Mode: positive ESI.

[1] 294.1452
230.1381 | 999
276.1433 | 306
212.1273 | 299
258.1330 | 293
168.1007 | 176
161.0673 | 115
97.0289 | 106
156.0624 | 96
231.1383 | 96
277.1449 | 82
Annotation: Tentative composition C14H20N3O4+. This spectrum alone may not be enough to confirm it. Observed at 201 s.

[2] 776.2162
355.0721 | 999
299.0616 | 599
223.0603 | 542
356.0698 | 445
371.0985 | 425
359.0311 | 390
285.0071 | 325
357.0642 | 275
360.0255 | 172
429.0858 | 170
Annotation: Reads as siloxane background ion. (p = 0.95). Observed at 793 s.

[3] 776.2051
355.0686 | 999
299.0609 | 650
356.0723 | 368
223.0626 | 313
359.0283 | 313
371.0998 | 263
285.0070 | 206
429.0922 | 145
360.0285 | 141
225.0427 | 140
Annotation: Reads as siloxane background ion. (p = 0.95). Observed at 761 s.

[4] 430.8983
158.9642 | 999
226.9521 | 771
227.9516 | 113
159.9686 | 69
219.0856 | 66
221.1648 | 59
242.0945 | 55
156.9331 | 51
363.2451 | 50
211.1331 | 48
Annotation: Reads as inorganic or metal-containing ion. (p = 0.80). Observed at 55 s.

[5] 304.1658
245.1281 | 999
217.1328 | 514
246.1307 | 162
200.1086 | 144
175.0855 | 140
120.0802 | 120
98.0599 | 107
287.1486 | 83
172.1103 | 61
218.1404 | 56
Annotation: Candidate ion formulas, none certain: C16H22N3O3+, score 0.56. The first would be C16H21N3O3 as [M+H]+. If C16H22N3O3+: fragments: 245.1281 C14H17N2O2+, 217.1328 C13H17N2O+, 200.1086 C13H14NO+, 175.0855 C10H11N2O+, 172.1103 C12H14N+, 120.0802 C8H10N+, 98.0599 C5H8NO+. Observed at 470 s.

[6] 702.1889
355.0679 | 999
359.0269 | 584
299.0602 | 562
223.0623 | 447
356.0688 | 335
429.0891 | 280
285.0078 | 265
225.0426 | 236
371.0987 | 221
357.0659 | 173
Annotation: Reads as siloxane background ion. (p = 0.95). Observed at 774 s.

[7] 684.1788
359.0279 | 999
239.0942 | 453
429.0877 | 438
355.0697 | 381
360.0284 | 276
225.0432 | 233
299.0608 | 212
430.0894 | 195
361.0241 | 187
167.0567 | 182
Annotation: Reads as siloxane background ion. (p = 0.95). Observed at 818 s.

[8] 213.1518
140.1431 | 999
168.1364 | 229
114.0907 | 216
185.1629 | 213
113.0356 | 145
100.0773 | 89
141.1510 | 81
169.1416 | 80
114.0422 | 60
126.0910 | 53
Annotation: No annotation. Observed at 542 s.

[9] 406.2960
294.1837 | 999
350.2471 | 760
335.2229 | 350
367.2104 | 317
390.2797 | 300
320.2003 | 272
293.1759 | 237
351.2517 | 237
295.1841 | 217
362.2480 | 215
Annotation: Candidate ion formulas, none certain: C24H40NO4+, score 0.71. If C24H40NO4+: peaks explained: 335.2229 C20H31O4+, 293.1759 C17H25O4+. Observed at 764 s.

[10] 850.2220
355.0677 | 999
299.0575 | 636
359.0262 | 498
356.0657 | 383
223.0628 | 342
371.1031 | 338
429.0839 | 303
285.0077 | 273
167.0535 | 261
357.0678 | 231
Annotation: Reads as siloxane background ion. (p = 0.95). Observed at 810 s.

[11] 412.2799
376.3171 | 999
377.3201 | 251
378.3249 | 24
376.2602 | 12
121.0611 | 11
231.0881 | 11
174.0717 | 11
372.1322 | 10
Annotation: Tentative composition C24H39NNaO3+. Another ion of the same compound would help confirm this. Some main peaks are unassigned, so the spectrum may be mixed. Observed at 740 s.

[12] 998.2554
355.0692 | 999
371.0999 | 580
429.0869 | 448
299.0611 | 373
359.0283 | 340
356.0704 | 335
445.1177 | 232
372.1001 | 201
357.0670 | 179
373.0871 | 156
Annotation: Reads as siloxane background ion. (p = 0.95). Observed at 801 s.

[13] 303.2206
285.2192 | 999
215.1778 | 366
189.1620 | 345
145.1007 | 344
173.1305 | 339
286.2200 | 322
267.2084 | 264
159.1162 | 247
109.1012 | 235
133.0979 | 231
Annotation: Not annotated. Observed at 695 s.

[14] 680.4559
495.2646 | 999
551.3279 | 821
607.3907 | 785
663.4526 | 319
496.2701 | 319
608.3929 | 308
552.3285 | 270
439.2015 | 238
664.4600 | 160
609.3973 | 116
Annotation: Candidate ion formulas, none certain: C41H62NO7+, score 0.08. Observed at 801 s.

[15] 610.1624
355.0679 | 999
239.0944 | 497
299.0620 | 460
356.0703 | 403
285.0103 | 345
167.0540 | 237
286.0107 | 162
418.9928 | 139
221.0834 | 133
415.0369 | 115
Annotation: Reads as siloxane background ion. (p = 0.95). Observed at 758 s.

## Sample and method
Organism listed for the study: Colostethus panamansis
Acquired on: maXis
This injection: extract: ethyl acetate; medium: R2A broth; setting: ventral skin
Title: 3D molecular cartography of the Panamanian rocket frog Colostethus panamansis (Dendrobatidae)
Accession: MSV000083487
